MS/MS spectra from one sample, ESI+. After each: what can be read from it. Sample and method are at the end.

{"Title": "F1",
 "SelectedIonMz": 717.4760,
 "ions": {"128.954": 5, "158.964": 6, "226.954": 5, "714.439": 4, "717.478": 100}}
Best ion formula, uncertain: C44H66N2O4P+. A better scan would help confirm this. RT 408 s.

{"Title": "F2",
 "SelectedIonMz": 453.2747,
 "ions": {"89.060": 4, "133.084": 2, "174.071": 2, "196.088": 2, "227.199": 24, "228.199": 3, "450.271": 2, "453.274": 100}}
Best ion formula, uncertain: C27H37N2O4+. A better scan would help confirm this. RT 414 s.

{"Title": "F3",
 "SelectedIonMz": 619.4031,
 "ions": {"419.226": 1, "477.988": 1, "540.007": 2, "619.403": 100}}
Best ion formula, uncertain: C30H60NaO11+. A better scan would help confirm this. RT 417 s.

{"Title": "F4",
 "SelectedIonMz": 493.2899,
 "ions": {"120.966": 13, "153.088": [8, "C7H14NaO2+"], "171.099": [20, "C7H16NaO3+"], "233.054": [4, "C7H15NaO5P+"], "251.066": [100, "C7H17NaO6P+"], "252.069": 7, "363.191": [33, "C15H33NaO6P+"], "364.190": 7, "381.165": [22, "C14H31NaO8P+"], "493.290": [31, "C22H47NaO8P+ (precursor)"]}}
C22H47NaO8P+; most likely C22H47O8P as [M+Na]+. No structure assigned. Estimated probability 0.82. RT 422 s.

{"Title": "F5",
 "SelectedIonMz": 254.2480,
 "ions": {"69.070": [53, "C5H9+"], "71.086": [13, "C5H11+"], "79.054": [41, "C6H7+"], "81.070": [40, "C6H9+"], "83.085": [100, "C6H11+"], "86.060": [39, "C4H8NO+"], "86.097": [12, "C5H12N+"], "93.070": [64, "C7H9+"], "95.086": [48, "C7H11+"], "97.065": [39, "C6H9O+"], "97.101": [68, "C7H13+"], "100.075": [58, "C5H10NO+"], "107.086": [49, "C8H11+"], "109.100": [19, "C8H13+"], "111.080": [34, "C7H11O+"], "114.092": [26, "C6H12NO+"], "121.101": [42, "C9H13+"], "123.116": [17, "C9H15+"], "125.096": [14, "C8H13O+"], "135.116": [41, "C10H15+"], "139.111": [17, "C9H15O+"], "149.133": 27, "156.172": 11, "163.148": 26, "212.238": 42, "219.210": [22, "C16H27+ (H2O + NH3 lost)"], "237.222": 15, "254.248": [15, "C16H32NO+ (precursor)"]}}
C16H32NO+; most likely C16H31NO as [M+H]+. No structure assigned. Class: Fatty Acyls. Estimated probability 0.72. RT 435 s.

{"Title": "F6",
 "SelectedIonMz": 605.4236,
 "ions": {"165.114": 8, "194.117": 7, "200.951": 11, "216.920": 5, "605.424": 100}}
Best ion formula, uncertain: C30H62NaO10+. Another ion of the same compound would help confirm this. RT 437 s.

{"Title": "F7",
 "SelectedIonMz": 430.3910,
 "ions": {"90.977": 8, "158.962": 9, "311.295": [100, "C20H39O2+"], "312.299": 27, "313.308": 4, "430.390": [7, "C25H52NO4+ (precursor)"]}}
Tentatively bis(2-hydroxyethyl)-methyl-(2-octadecanoyloxyethyl)azanium, CCCCCCCCCCCCCCCCCC(=O)OCC[N+](C)(CCO)CCO or a related isomer (C25H52NO4, [M]+). Estimated probability 0.62. RT 437 s.
Chance of each structure: 0.62 bis(2-hydroxyethyl)-methyl-(2-octadecanoyloxyethyl)azanium, CCCCCCCCCCCCCCCCCC(=O)OCC[N+](C)(CCO)CCO as [M]+; 0.04 2-(2-prop-2-enoxyethoxy)ethyl octadecanoate, C=CCOCCOCCOC(=O)CCCCCCCCCCCCCCCCC as [M+NH4]+; 0.03 2-[2-[2-(methylamino)ethoxy]ethoxy]ethyl octadecanoate, CCCCCCCCCCCCCCCCCC(=O)OCCOCCOCCNC as [M+H]+; 0.31 other

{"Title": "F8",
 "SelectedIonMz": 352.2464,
 "ions": {"81.018": [28, "CH5O4+"], "94.027": [27, "C3H5NNaO+"], "95.031": 6, "108.041": [15, "C4H7NNaO+"], "122.057": [11, "C5H9NNaO+"], "136.073": [8, "C6H11NNaO+"], "150.088": [33, "C7H13NNaO+"], "165.113": [18, "C7H17O4+"], "180.100": [6, "C8H15NNaO2+"], "192.098": 8, "194.115": [100, "C9H17NNaO2+"], "195.119": 17, "210.108": 6, "230.141": 5}}
C18H35NNaO4+; most likely C18H35NO4 as [M+Na]+. No structure assigned. Estimated probability 0.76. RT 438 s.
Chance of each structure for C18H35NO4 [M+Na]+: 0.19 CCCCCCCCC1OOC(CCCCCCCC(N)=O)O1 (in silico); 0.81 other

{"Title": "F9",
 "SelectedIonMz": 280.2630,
 "ions": {"67.054": [17, "C5H7+"], "69.070": [13, "C5H9+"], "79.054": [14, "C6H7+"], "81.069": [59, "C6H9+"], "83.086": [27, "C6H11+"], "91.054": [20, "C7H7+"], "93.070": [20, "C7H9+"], "95.085": [100, "C7H11+"], "97.100": [32, "C7H13+"], "100.075": [20, "C5H10NO+"], "105.069": [20, "C8H9+"], "107.084": [27, "C8H11+"], "109.100": [45, "C8H13+"], "114.090": 23, "119.084": [20, "C9H11+"], "121.102": [15, "C9H13+"], "123.079": 12, "123.115": 21, "133.100": [36, "C10H13+"], "135.117": [16, "C10H15+"], "137.134": 15, "147.116": [33, "C11H15+"], "149.132": [20, "C11H17+"], "161.132": 37, "175.147": 18, "189.164": 11, "245.226": [26, "C18H29+ (H2O + NH3 lost)"], "263.237": [29, "C18H31O+ (NH3 lost)"]}}
A weak lead: FA 18:2 amide, C18H33NO, [M+H]+. Estimated probability 0.55. RT 447 s.

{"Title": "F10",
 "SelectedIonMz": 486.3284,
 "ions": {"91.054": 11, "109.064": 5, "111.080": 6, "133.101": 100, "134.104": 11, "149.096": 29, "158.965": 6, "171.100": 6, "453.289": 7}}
Low-mass fragments fit 149.096 C10H13O+, 133.101 C10H13+, 111.080 C7H11O+, 91.054 C7H7+. No formula scored well. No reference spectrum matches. RT 454 s.

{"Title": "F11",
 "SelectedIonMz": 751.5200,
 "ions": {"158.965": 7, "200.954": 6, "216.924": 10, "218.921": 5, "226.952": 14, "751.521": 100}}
Best ion formula, uncertain: C37H76NaO13+. Another ion of the same compound would help confirm this. RT 462 s.

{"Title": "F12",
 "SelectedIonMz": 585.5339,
 "ions": {"304.261": [100, "C18H35NNaO+"], "305.264": 22}}
Composition C36H70N2NaO2+; not identified further. Estimated probability 0.94. RT 478 s.

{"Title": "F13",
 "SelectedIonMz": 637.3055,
 "ions": {"147.116": [7, "C11H15+"], "337.025": [30, "C18H10O5P+"], "393.086": [37, "C15H23O8P2+"], "394.091": 6, "469.116": [7, "C21H27O8P2+"], "525.181": [39, "C25H35O8P2+"], "526.183": 10, "581.243": [100, "C29H43O8P2+ (C4H8 lost)"], "582.246": 36, "583.254": 7, "637.305": [31, "C33H51O8P2+ (precursor)"]}}
Best ion formula, uncertain: C33H51O8P2+. Estimated probability 0.58. RT 491 s.
Chance of each structure for C33H50O8P2 [M+H]+: 0.47 CC(C)(C)c1ccc(OP2(=O)OCC3(CO2)COP(=O)(Oc2ccc(C(C)(C)C)cc2C(C)(C)C)OC3)c(C(C)(C)C)c1; 0.53 other

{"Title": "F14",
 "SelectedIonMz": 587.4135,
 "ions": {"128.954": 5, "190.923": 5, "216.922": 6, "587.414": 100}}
Composition C30H60NaO9+; not identified further. Another ion of the same compound would help confirm this. RT 498 s.

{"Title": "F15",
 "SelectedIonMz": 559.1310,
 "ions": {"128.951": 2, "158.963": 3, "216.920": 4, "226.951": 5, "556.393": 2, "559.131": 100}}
Reads as siloxane background ion. A better scan would help confirm this. Estimated probability 0.93. RT 501 s.

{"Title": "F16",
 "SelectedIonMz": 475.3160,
 "ions": {"80.947": 5, "120.967": 19, "153.090": 7, "171.101": [30, "C9H15O3+"], "172.099": 6, "200.954": 13, "233.093": 8, "251.065": [100, "C7H17NaO6P+"], "363.193": 41, "364.197": 10, "475.319": [18, "C23H49NaO6P+ (precursor)"]}}
C23H49NaO6P+; most likely C23H49O6P as [M+Na]+. No structure assigned. Class: Organic phosphoric acids and derivatives. Estimated probability 0.79. RT 512 s.

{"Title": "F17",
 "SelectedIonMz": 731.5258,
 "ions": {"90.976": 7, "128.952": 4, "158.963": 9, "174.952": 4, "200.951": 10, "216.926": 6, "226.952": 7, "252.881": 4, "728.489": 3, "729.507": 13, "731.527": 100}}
Best ion formula, uncertain: C38H76NaO11+. A better scan would help confirm this. RT 521 s.

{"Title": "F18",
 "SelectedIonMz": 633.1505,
 "ions": {"158.966": 3, "223.064": 1, "226.877": 1, "226.951": 6, "227.041": [1, "C10H12ClN2S+"], "285.007": 2, "299.062": 1, "329.245": 3, "355.074": 1, "356.074": 1, "357.068": 2, "358.069": 1, "631.462": 2, "633.149": [100, "C33H31Cl2N4O3S+ (precursor)"]}}
Best ion formula, uncertain: C33H31Cl2N4O3S+. A better scan would help confirm this. Estimated probability 0.56. RT 533 s.
Chance of each structure for C33H30Cl2N4O3S [M+H]+: 0.07 Cc1cc(C)c(C2C(C#N)=C(N)N(c3ccc(Cl)c([N+](=O)[O-])c3)C3=C2C(=O)CC(C)(C)C3)cc1CSc1ccc(Cl)cc1; 0.04 Cc1cc(CSc2ccc(Cl)cc2)c(C)c(C2C(C#N)=C(N)N(c3cc([N+](=O)[O-])ccc3Cl)C3=C2C(=O)CC(C)(C)C3)c1; 0.03 Cc1cc(C)c(C2C(C#N)=C(N)N(c3cc([N+](=O)[O-])ccc3Cl)C3=C2C(=O)CC(C)(C)C3)cc1CSc1ccc(Cl)cc1; 0.03 Cc1cc(C)c(C2C(C#N)=C(N)N(c3ccc(Cl)cc3[N+](=O)[O-])C3=C2C(=O)CC(C)(C)C3)cc1CSc1ccc(Cl)cc1; 0.83 other

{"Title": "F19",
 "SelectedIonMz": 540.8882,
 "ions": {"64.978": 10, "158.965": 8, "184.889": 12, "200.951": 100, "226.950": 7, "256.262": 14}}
Reads as inorganic or metal-containing ion. Estimated probability 0.80. RT 539 s.

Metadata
Source given for the study: Marine Sediment
Instrument: impact
Study design: Marine reef sediment samples were extracted with methanol and profiled by untargeted LC-MS/MS for a molecular networking survey. No experimental treatment groups are defined; samples are environmental sediments with solvent blanks and standard mixes.
Material: marine reef sediment
Extract: 50% methanol
Method: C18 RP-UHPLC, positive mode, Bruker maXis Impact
Project: SEED Sediment Samples Dec 2018
Tags: Marine Sediment, Reef, Soil
Repository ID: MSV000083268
